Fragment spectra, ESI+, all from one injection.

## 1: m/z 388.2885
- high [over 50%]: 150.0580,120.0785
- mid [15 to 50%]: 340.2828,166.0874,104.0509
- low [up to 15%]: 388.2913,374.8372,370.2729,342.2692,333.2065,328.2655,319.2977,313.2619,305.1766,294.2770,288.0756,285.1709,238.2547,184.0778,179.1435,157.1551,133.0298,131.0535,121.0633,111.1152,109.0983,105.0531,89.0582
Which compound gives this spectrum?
[M+H]+ of C21H41NO3S; a weak lead is Met-C16:0, CCCCCCCCCCCCCCCC(=O)NC(CCSC)C(=O)O or something close to it. RT 7.3 min.
Candidates for C21H41NO3S [M+H]+, with the chance of each: Met-C16:0, CCCCCCCCCCCCCCCC(=O)NC(CCSC)C(=O)O, p=0.14 | something else, p=0.86
Peaks: 150.0580 C5H12NO2S+ | 179.1435 C12H19O+ | 184.0778 C9H14NOS+ | 328.2655 C19H38NOS+ | 340.2828 C20H38NO3+ | 388.2913 C21H42NO3S+ (precursor)

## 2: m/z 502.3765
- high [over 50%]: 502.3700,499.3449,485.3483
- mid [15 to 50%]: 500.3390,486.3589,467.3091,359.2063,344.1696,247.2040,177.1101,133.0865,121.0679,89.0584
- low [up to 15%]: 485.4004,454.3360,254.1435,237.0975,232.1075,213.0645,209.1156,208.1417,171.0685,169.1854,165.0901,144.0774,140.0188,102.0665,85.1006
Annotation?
Mass differences fit NH3 to 485.3483. Fragments with one fitting formula: 85.1006 C6H13+. RT 6.5 min.

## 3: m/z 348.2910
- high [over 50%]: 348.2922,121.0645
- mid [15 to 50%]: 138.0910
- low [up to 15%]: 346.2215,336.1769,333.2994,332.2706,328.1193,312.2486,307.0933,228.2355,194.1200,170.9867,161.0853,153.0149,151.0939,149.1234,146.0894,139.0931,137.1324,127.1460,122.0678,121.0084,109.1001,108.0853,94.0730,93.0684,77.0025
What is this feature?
Fragments with one fitting formula: 138.0910 C8H12NO+, 121.0645 C8H9O+. Ranked ion formulas (unconfirmed): C22H38NO2+ 0.23. RT 6.8 min.

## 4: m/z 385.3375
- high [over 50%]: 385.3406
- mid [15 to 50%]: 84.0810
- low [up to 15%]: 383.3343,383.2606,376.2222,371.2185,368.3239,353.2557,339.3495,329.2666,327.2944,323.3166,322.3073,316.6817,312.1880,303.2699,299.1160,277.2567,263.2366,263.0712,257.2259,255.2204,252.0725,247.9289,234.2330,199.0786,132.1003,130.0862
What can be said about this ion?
Fragments with one fitting formula: 130.0862 C6H12NO2+, 84.0810 C5H10N+. Often a marker: 84.0810 (lysine or pipecolate immonium); isomers are possible. RT 6.1 min.

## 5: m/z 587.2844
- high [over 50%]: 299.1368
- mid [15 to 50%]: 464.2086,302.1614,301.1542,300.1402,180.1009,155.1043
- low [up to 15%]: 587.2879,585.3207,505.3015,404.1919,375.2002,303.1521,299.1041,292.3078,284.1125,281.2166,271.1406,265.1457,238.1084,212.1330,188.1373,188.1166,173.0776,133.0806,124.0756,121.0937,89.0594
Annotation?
Likely formula C33H38N4O6 ([M+H]+, ion C33H39N4O6+). Class: Tetrapyrroles and derivatives. This scan alone may not settle the call. RT 6.0 min.
Candidates for C33H38N4O6 [M+H]+, with the chance of each: C=CC1=C(C)C(=Cc2[nH]c(Cc3[nH]c(CC4NC(=O)C(C)=C4C=C)c(C)c3CCC(=O)O)c(CCC(=O)O)c2C)NC1=O, p=0.30 | something else, p=0.70
Peaks: 124.0756 C7H10NO+ | 180.1009 C10H14NO2+ | 284.1125 C13H18NO6+ | 299.1041 C19H13N3O+• | 299.1368 C14H21NO6+• | 301.1542 C17H21N2O3+ | 302.1614 C17H22N2O3+• | 375.2002 C19H27N4O4+ | 464.2086 C30H28N2O3+• | 587.2879 C33H39N4O6+ (precursor)

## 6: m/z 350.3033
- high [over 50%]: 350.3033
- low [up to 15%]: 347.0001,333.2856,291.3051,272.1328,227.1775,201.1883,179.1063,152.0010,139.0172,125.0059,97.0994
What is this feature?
Ion formula C20H41NNaO2+; adduct and structure open. Another ion of the same compound would help confirm this. RT 7.5 min.

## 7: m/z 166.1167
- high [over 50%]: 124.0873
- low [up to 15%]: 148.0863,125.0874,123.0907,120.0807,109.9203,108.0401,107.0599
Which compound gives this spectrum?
Likely formula C8H12N4 ([M+H]+, ion C8H13N4+). What was isolated is the M+1 isotope of that ion. RT 10.2 min.

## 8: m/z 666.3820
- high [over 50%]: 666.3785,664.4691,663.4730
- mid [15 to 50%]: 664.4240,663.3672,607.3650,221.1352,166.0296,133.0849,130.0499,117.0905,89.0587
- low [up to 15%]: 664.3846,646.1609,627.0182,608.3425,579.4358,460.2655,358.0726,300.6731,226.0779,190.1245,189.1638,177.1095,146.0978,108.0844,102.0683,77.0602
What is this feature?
Fragments with one fitting formula: 130.0499 C5H8NO3+, 117.0905 C6H13O2+, 77.0602 C3H9O2+. RT 6.8 min.

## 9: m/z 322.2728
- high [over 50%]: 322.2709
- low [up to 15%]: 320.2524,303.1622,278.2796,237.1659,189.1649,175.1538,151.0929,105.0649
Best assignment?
Best ion formula, uncertain: C18H37NNaO2+. Another ion of the same compound would help confirm this. RT 6.8 min.

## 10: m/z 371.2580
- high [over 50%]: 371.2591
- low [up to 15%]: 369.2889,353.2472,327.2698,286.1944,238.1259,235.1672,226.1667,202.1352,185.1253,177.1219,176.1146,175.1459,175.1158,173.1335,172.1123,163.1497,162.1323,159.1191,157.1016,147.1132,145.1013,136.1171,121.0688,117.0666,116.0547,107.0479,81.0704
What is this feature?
Ion formula C24H35O3+; adduct and structure open. RT 6.4 min.

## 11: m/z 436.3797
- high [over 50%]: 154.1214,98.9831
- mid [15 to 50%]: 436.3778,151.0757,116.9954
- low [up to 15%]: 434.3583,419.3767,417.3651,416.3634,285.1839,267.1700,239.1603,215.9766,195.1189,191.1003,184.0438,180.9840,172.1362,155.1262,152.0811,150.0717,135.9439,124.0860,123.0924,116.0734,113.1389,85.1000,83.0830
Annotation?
Ion formula C27H50NO3+; adduct and structure open. This scan alone may not settle the call. Some main peaks are unassigned, so the spectrum may be mixed. RT 8.0 min.

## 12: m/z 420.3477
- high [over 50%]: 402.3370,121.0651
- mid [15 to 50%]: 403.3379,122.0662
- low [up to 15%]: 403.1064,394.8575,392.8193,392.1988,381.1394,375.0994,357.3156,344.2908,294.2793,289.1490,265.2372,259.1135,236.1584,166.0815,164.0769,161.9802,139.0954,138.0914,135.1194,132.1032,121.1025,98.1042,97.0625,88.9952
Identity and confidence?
Mass differences fit H2O to 402.3370. Ranked ion formulas (unconfirmed): C26H46NO3+ 0.91. If right, neutral C26H45NO3, [M+H]+. If C26H46NO3+: main product ions: 402.3370 C26H44NO2+, 138.0914 C8H12NO+, 121.0651 C8H9O+. RT 6.5 min.

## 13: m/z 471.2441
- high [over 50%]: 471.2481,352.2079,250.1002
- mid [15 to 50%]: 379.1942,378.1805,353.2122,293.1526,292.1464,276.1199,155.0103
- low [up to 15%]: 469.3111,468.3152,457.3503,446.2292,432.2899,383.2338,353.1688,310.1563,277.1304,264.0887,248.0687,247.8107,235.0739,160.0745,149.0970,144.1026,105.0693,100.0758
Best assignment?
Fragments with one fitting formula: 105.0693 C8H9+, 100.0758 C5H10NO+. RT 6.1 min.

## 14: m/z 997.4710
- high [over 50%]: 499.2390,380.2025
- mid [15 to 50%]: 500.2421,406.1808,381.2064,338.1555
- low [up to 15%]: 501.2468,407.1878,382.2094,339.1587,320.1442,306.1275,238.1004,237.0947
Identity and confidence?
Likely formula C31H31FN2O3 ([2M+H]+, ion C62H63F2N4O6+). Another ion of the same compound would help confirm this. RT 6.0 min.

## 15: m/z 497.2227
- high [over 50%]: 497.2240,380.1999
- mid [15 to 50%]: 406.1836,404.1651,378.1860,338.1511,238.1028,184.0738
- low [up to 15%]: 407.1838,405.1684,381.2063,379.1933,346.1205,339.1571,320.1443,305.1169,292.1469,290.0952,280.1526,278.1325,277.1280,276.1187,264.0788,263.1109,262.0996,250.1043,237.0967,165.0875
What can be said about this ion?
Best ion formula, uncertain: C31H30FN2O3+. Class: Pyrroles. RT 6.0 min.
Peaks: 238.1028 C16H13FN+ | 276.1187 C19H15FN+ | 278.1325 C19H17FN+ | 290.0952 C22H12N+ | 292.1469 C17H21FO3+• | 305.1169 C20H17O3+ | 320.1443 C21H19FNO+ | 346.1205 C25H16NO+ | 381.2063 C27H27NO+• | 406.1836 C28H23FN2+• | 497.2240 C31H30FN2O3+ (precursor)

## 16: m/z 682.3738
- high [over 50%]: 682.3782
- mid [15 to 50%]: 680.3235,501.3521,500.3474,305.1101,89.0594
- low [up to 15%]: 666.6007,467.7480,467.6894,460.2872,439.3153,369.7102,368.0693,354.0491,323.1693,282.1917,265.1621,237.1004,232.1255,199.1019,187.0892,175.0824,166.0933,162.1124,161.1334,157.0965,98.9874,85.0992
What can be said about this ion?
Fragments with one fitting formula: 162.1124 C7H16NO3+, 89.0594 C4H9O2+. Often a marker: 89.0594 (polyethylene glycol unit); isomers are possible. RT 6.0 min.

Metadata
Organism or sample type: Homo sapiens
MS platform: maXis impact HD
Study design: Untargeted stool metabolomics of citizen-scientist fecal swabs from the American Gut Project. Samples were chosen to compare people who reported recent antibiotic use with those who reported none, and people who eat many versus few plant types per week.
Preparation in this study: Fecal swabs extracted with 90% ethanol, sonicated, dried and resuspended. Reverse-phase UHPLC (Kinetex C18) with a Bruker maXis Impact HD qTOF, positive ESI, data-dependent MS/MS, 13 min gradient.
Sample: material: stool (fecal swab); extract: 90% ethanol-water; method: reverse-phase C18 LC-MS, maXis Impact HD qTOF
Title: American Gut Phase 1 - Metabolomics
